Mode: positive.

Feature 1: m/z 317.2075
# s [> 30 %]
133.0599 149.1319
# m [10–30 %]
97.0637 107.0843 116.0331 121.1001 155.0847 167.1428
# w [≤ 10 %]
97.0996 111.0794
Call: Small ions: 116.0331 C4H6NO3+, 97.0996 C7H13+. Formula candidates: C15H29N2O5+, score 0.48. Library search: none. Observed at 7.0 min.

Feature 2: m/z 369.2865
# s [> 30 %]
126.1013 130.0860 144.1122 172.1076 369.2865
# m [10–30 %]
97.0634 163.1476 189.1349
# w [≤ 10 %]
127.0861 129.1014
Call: C19H37N4O3+; most likely C19H36N4O3 as [M+H]+. No structure assigned. Confidence 0.79. Observed at 7.7 min.
Peak assignments: 97.0634: C6H9O+; 126.1013: C6H12N3+; 127.0861: C6H11N2O+; 129.1014: C6H13N2O+; 130.0860: C6H12NO2+; 144.1122: C6H14N3O+; 163.1476: C12H19+; 172.1076: C7H14N3O2+ (loss of C12H23NO); 369.2865: C19H37N4O3+ (precursor)

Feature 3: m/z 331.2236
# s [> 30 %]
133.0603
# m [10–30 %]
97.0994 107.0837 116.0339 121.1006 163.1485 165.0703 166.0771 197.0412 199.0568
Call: Tentative composition C16H31N2O5+. Confidence 0.50. Observed at 7.9 min.
Peak assignments: 97.0994: C7H13+; 107.0837: C8H11+; 116.0339: C4H6NO3+; 121.1006: C9H13+; 133.0603: C4H9N2O3+ (loss of C12H22O2); 163.1485: C12H19+ (loss of C4H12N2O5); 165.0703: C13H9+ (loss of C3H22N2O5)

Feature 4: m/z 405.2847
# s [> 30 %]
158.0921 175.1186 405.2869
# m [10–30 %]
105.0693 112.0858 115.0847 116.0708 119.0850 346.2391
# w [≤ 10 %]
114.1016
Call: C22H37N4O3+; most likely C22H36N4O3 as [M+H]+. No structure assigned. Confidence 0.80. Observed at 8.1 min.
Peak assignments: 105.0693: C8H9+; 112.0858: C5H10N3+; 114.1016: C5H12N3+; 115.0847: C5H11N2O+; 116.0708: C5H10NO2+; 119.0850: C9H11+; 158.0921: C6H12N3O2+; 175.1186: C6H15N4O2+; 346.2391: C21H32NO3+ (loss of CH5N3); 405.2869: C22H37N4O3+ (precursor)

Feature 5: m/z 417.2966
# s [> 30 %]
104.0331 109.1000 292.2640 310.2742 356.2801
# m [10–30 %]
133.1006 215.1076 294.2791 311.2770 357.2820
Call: C21H41N2O6+; most likely C21H40N2O6 as [M+H]+. No structure assigned. Confidence 0.77. Observed at 8.2 min.
Peak assignments: 104.0331: C3H6NO3+; 109.1000: C8H13+; 133.1006: C10H13+; 215.1076: C14H15O2+; 292.2640: C19H34NO+ (loss of C2H7NO5); 294.2791: C19H36NO+ (loss of C2H5NO5); 310.2742: C19H36NO2+ (loss of C2H5NO4); 356.2801: C20H38NO4+ (loss of CH3NO2)

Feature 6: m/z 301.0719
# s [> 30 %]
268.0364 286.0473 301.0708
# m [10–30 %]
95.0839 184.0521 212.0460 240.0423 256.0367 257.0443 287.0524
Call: Formula candidates: C16H13O6+, score 0.14. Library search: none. Observed at 8.2 min.

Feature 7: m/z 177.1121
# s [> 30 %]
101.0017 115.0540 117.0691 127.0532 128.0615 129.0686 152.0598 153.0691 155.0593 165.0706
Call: No confident formula. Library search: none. Observed at 8.4 min.

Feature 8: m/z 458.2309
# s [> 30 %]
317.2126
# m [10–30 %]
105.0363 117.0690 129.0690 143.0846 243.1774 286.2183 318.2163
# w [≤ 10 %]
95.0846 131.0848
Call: C22H37NO7P+; most likely C22H36NO7P as [M+H]+. No structure assigned. Confidence 0.72. Observed at 8.7 min.
Chance of each structure for C22H36NO7P [M+H]+: NCCOP(=O)(O)OCC(O)COC(=O)CCCCCCCC=CCc1ccccc1 (in silico), p=0.14; other, p=0.86
Peak assignments: 95.0846: C7H11+; 117.0690: C9H9+; 129.0690: C10H9+; 131.0848: C10H11+; 143.0846: C11H11+; 286.2183: C19H28NO+ (loss of C3H9O6P); 317.2126: C20H29O3+ (loss of C2H8NO4P)

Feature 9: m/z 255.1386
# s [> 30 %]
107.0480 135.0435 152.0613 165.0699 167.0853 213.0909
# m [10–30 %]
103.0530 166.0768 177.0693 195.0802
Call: Probably not a sample metabolite as such: calcium adduct ion, CaC14H24Na+. Confidence 0.52. Observed at 8.8 min.

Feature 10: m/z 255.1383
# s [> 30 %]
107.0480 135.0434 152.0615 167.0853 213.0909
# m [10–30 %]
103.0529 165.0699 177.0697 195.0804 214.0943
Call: Probably not a sample metabolite as such: calcium adduct ion, CaC14H24Na+. Confidence 0.52. Observed at 8.9 min.

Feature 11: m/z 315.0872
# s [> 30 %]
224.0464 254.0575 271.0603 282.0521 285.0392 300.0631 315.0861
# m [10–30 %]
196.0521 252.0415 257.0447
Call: C17H15O6+; most likely C17H14O6 as [M+H]+. No structure assigned. Confidence 0.81. Observed at 9.0 min.
Peak assignments: 257.0447: C14H9O5+ (loss of C3H6O); 271.0603: C15H11O5+ (loss of C2H4O); 285.0392: C15H9O6+ (loss of C2H6); 315.0861: C17H15O6+ (precursor)

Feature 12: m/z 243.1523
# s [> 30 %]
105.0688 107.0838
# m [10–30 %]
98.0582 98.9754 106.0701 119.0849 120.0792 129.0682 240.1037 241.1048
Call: Formula candidates: C12H23N2OS+, score 0.11. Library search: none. Observed at 9.1 min.

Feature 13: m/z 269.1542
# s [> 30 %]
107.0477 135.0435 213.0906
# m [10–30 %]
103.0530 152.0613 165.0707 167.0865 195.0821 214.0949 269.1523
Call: Probably not a sample metabolite as such: calcium adduct ion, CaC15H26Na+. Confidence 0.51. Observed at 9.2 min.

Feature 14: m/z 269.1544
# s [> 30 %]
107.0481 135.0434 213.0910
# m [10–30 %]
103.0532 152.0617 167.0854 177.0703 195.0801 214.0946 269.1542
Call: Probably not a sample metabolite as such: calcium adduct ion, CaC15H26Na+. Confidence 0.51. Observed at 9.2 min.

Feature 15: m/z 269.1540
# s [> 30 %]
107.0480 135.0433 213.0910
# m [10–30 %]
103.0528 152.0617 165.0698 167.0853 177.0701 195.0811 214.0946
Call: Probably not a sample metabolite as such: calcium adduct ion, CaC15H26Na+. Confidence 0.51. Observed at 9.3 min.

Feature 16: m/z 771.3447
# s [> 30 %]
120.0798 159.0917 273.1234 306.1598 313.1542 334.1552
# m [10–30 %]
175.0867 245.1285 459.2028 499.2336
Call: C44H47N6O7+; most likely C44H46N6O7 as [M+H]+. No structure assigned. Confidence 0.80. Observed at 9.4 min.
Chance of each structure for C44H46N6O7 [M+H]+: CC(=O)NC1C(=O)NC(Cc2ccccc2)C(=O)NC(Cc2c[nH]c3ccccc23)C(=O)NC(Cc2ccccc2)C(=O)NC(Cc2ccccc2)C(=O)OC1C (in silico), p=0.13; other, p=0.87
Peak assignments: 120.0798: C8H10N+; 159.0917: C10H11N2+; 175.0867: C10H11N2O+; 306.1598: C19H20N3O+

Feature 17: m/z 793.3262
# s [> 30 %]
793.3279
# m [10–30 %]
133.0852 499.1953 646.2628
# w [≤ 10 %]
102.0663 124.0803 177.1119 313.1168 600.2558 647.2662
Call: C44H46N6NaO7+; most likely C44H46N6O7 as [M+Na]+. No structure assigned. Another ion of the same compound would help confirm this. Confidence 0.73. Observed at 9.4 min.
Peak assignments: 102.0663: C3H8N3O+; 793.3279: C44H46N6NaO7+ (precursor)

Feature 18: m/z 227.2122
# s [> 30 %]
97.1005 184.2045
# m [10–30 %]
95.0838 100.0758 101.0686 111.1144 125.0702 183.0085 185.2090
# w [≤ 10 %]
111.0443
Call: Small ions: 97.1005 C7H13+. Formula candidates: C13H27N2O+, score 0.25. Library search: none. Observed at 9.5 min.

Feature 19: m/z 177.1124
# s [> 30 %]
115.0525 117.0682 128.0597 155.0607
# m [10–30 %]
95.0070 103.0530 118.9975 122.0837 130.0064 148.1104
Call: No confident formula. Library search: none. Observed at 9.6 min.

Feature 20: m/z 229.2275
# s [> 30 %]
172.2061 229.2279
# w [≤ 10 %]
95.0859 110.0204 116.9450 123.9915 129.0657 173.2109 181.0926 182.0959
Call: C13H29N2O+; most likely C13H28N2O as [M+H]+. No structure assigned. This scan alone may not settle the call. Confidence 0.89. Observed at 9.7 min.
Chance of each structure for C13H28N2O [M+H]+: 2-amino-N-undecylacetamide, CCCCCCCCCCCNC(=O)CN, p=0.39; other, p=0.61
Peak assignments: 95.0859: C7H11+ (loss of C6H18N2O); 172.2061: C11H26N+ (loss of C2H3NO); 229.2279: C13H29N2O+ (precursor)

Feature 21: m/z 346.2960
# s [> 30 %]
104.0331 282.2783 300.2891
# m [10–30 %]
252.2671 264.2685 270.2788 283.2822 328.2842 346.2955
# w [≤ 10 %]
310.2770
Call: Tentative composition C19H40NO4+. This scan alone may not settle the call. Confidence 0.60. Observed at 9.8 min.
Peak assignments: 104.0331: C3H6NO3+; 252.2671: C17H34N+ (loss of C2H6O4); 264.2685: C18H34N+ (loss of CH6O4); 270.2788: C17H36NO+ (loss of C2H4O3); 282.2783: C18H36NO+ (loss of CH2O2 + H2O); 300.2891: C18H38NO2+ (loss of CH2O2); 328.2842: C19H38NO3+ (loss of H2O); 346.2955: C19H40NO4+ (precursor)

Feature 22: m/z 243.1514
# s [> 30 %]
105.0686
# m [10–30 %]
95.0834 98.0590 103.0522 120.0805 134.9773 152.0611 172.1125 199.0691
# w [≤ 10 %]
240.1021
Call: Formula candidates: C12H23N2OS+, score 0.33. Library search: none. Observed at 9.8 min.

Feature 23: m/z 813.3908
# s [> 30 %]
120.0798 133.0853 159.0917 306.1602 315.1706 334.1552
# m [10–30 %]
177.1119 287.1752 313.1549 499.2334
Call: Tentative composition C47H53N6O7+. Confidence 0.56. Observed at 10.3 min.
Peak assignments: 120.0798: C8H10N+; 159.0917: C10H11N2+; 306.1602: C19H20N3O+

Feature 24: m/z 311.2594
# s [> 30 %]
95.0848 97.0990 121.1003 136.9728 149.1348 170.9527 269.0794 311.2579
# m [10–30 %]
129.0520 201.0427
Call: Tentative composition C19H35O3+. This scan alone may not settle the call. Much of the strong signal is not assigned to this ion. Observed at 10.5 min.

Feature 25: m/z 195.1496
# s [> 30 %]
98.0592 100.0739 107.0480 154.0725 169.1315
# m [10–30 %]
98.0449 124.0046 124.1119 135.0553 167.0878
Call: Small ions: 124.1119 C8H14N+. No confident formula. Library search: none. Observed at 10.5 min.

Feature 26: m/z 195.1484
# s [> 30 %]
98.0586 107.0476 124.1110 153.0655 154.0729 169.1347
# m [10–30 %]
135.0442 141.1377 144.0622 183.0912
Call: Small ions: 141.1377 C8H17N2+. No confident formula. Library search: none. Observed at 10.6 min.

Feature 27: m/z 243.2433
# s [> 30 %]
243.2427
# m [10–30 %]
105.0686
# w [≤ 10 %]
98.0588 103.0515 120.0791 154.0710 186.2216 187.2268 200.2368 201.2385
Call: Precursor loses HNCO to 200.2368. Formula candidates: C14H31N2O+, score 0.21. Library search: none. Observed at 10.7 min.

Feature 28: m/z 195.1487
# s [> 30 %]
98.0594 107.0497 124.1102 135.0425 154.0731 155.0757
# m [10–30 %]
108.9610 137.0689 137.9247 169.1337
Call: No confident formula. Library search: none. Observed at 10.8 min.

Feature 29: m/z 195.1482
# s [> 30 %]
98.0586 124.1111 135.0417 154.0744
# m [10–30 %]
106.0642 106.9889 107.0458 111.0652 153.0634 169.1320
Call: Tentative composition C11H19N2O+. Confidence 0.59. Observed at 11.3 min.
Peak assignments: 98.0586: C5H8NO+ (loss of C6H11N); 106.0642: C7H8N+ (loss of C4H11NO); 124.1111: C8H14N+ (loss of C3H5NO); 169.1320: C9H17N2O+ (loss of C2H2)

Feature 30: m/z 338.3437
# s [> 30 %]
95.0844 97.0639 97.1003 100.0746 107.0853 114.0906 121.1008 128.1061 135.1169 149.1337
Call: C22H44NO+; most likely C22H43NO as [M+H]+. No structure assigned. Confidence 0.96. Observed at 14.5 min.
Peak assignments: 95.0844: C7H11+; 97.0639: C6H9O+; 97.1003: C7H13+; 100.0746: C5H10NO+; 107.0853: C8H11+; 114.0906: C6H12NO+; 121.1008: C9H13+; 128.1061: C7H14NO+; 135.1169: C10H15+

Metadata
Organism: Photorhabdus or Xenorhabdus
Acquired on: impact
Preparation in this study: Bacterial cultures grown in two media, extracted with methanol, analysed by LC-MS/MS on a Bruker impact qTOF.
Method: Bruker impact qTOF LC-MS/MS
Material: bacterial culture extract
Extract: methanol
Project: PhotoXeno Thai screen
Keywords: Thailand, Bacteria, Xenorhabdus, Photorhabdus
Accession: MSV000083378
